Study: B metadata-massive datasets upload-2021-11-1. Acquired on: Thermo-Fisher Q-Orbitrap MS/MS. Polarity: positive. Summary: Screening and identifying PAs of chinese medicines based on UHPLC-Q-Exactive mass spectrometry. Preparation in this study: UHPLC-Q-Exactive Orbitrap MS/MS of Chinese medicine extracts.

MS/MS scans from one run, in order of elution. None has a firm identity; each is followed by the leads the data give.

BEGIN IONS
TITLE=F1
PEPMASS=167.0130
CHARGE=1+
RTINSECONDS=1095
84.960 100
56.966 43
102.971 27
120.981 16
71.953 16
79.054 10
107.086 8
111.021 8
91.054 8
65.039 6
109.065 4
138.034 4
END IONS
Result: Likely calcium adduct ion: CaC5H7N2O2+.

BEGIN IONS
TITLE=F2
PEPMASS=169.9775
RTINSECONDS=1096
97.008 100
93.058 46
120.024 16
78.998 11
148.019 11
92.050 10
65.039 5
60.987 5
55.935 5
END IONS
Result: No confident formula. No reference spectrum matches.

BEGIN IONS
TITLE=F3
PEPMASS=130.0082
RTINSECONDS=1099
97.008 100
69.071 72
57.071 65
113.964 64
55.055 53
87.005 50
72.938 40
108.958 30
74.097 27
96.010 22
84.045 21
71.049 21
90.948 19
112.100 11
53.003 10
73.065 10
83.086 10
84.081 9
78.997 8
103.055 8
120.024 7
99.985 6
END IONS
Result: No confident formula. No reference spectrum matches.

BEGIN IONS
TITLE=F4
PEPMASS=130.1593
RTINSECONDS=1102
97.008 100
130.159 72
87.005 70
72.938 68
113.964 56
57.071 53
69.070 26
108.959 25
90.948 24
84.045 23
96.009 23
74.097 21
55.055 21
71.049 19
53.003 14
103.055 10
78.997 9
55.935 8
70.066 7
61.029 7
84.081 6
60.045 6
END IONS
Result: Best ion formula, uncertain: C8H20N+. The call may need more than this one scan. Much of the strong signal is not assigned to this ion.

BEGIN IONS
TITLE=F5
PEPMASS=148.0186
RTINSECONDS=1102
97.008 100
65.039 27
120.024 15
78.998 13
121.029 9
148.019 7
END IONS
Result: Best ion formula, uncertain: C11H2N+. Possibly formed in the source.

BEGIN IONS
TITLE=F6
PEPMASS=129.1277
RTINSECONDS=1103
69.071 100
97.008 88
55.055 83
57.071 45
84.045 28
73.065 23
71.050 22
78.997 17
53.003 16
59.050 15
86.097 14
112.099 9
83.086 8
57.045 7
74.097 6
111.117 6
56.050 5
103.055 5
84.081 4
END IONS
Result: Neutral losses: C4H8 to 73.065. Small ions: 111.117 C8H15+, 86.097 C5H12N+, 83.086 C6H11+, 74.097 C4H12N+, 73.065 C4H9O+, 71.050 C4H7O+, 59.050 C3H7O+, 57.045 C2H5N2+. No confident formula. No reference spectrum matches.

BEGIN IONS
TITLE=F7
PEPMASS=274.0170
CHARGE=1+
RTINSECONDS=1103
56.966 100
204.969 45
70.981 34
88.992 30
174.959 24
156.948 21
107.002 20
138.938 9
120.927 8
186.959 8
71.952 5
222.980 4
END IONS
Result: Reads as inorganic or metal-containing ion.

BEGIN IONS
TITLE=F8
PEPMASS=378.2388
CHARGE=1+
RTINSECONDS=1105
120.081 100 C8H10N+
72.082 65 C4H10N+
103.055 42 C8H7+
55.055 21 C4H7+
93.070 6 C7H9+
END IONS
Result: C20H32N3O4+; most likely C20H31N3O4 as [M+H]+. No structure assigned.
Possible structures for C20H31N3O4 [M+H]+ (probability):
Phe-Val-Leu, CC(C)CC(NC(=O)C(NC(=O)C(N)Cc1ccccc1)C(C)C)C(=O)O (16%)
Phe-Val-Ile, CCC(C)C(NC(=O)C(NC(=O)C(N)Cc1ccccc1)C(C)C)C(=O)O (5%)
Val-Phe-Leu, CC(C)CC(NC(=O)C(Cc1ccccc1)NC(=O)C(N)C(C)C)C(=O)O (3%)
Val-Phe-Ile, CCC(C)C(NC(=O)C(Cc1ccccc1)NC(=O)C(N)C(C)C)C(=O)O (3%)
none of these (73%)

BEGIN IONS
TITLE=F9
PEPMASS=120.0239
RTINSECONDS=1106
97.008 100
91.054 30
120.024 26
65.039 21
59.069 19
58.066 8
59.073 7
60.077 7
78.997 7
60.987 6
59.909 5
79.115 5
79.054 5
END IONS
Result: No confident formula. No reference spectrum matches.

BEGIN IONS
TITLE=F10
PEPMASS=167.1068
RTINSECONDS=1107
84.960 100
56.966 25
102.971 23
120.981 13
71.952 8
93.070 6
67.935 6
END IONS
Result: Best ion formula, uncertain: C10H15O2+. The call may need more than this one scan. Much of the strong signal is not assigned to this ion.

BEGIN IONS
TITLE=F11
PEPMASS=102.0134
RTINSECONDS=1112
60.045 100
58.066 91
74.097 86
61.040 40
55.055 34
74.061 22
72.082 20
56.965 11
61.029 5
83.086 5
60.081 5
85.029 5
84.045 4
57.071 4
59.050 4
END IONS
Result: No confident formula. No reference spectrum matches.

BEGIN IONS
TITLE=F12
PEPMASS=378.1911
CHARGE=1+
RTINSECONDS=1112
70.066 100 C4H8N+
100.076 94 C5H10NO+
128.071 77 C6H10NO2+
91.055 7 C7H7+
120.080 5 C8H10N+
115.055 4 C9H7+
278.972 4
END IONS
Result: C20H28NO6+; most likely C20H27NO6 as [M+H]+. No structure assigned. Class: Prenol lipids.

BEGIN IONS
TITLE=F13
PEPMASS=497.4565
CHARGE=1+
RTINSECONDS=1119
57.071 100 C4H9+
55.055 54 C4H7+
71.086 38 C5H11+
101.060 23 C5H9O2+
83.049 23 C5H7O+
53.003 11 C3HO+
85.101 9 C6H13+
161.869 6
250.734 6
59.050 6 C3H7O+
306.996 5
243.138 5
54.954 5
END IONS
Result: Best ion formula, uncertain: C31H61O4+.

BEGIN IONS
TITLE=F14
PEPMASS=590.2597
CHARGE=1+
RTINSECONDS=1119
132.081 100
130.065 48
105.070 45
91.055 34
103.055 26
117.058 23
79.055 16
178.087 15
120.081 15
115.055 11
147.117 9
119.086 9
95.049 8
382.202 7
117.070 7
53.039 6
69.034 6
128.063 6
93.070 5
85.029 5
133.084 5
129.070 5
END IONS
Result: Formula candidates: C30H40NO11+, score 0.80. Assuming C30H40NO11+: peaks explained: 382.202 C23H28NO4+, 178.087 C10H12NO2+, 147.117 C11H15+, 129.070 C10H9+, 119.086 C9H11+, 117.070 C9H9+, 115.055 C9H7+, 105.070 C8H9+, 103.055 C8H7+, 95.049 C6H7O+, 93.070 C7H9+, 91.055 C7H7+, 85.029 C4H5O2+, 79.055 C6H7+, 69.034 C4H5O+, 53.039 C4H5+. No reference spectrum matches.

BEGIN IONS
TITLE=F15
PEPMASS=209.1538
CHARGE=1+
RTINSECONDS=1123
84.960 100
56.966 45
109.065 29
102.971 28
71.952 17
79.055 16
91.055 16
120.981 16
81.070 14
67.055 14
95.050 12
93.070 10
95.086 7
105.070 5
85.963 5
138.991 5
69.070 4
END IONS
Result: Best ion formula, uncertain: C13H21O2+. Much of the strong signal is not assigned to this ion.

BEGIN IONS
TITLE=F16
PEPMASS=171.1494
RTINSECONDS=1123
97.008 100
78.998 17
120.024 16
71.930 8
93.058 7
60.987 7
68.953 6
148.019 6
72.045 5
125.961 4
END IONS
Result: Best ion formula, uncertain: C9H19N2O+. The call may need more than this one scan. Much of the strong signal is not assigned to this ion.

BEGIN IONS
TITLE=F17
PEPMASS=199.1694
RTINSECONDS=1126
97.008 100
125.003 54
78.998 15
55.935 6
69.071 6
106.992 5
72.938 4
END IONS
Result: Best ion formula, uncertain: C12H23O2+. The call may need more than this one scan. Much of the strong signal is not assigned to this ion.

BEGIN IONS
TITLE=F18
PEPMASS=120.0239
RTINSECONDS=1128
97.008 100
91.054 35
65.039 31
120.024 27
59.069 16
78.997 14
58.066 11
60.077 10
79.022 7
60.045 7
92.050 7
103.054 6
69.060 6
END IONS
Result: Small ions: 60.045 C2H6NO+. No confident formula. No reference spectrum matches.

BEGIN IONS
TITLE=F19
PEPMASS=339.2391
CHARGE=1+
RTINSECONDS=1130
84.056 100 C3H6N3+
72.082 65 C4H10N+
114.092 42 C6H12NO+
339.240 34 C17H31N4O3+ precursor
197.140 30 C9H17N4O+ (loss of C8H14O2)
72.045 13 C3H6NO+
138.103 13 C7H12N3+
55.055 7 C4H7+
96.056 6 C4H6N3+
60.045 6 C2H6NO+
END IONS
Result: C17H31N4O3+; most likely C17H30N4O3 as [M+H]+. No structure assigned.
Possible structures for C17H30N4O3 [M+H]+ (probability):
CC(=O)NCCCCN1CC(C(CCC=C(C)C)C(=O)O)N=C1N (in silico) (16%)
none of these (84%)

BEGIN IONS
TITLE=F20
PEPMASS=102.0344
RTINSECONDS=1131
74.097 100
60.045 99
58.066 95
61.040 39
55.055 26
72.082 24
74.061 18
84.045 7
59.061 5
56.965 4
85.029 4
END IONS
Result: No confident formula. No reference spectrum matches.

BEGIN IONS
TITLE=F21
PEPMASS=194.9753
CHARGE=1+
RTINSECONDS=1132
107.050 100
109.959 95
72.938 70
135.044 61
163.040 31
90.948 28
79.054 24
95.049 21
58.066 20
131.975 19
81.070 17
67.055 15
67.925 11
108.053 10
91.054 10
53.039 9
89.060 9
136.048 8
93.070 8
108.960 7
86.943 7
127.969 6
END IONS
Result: No confident formula. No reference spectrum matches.

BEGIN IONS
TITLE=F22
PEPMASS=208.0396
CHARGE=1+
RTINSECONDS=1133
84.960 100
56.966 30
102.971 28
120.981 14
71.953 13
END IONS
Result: Reads as inorganic or metal-containing ion.
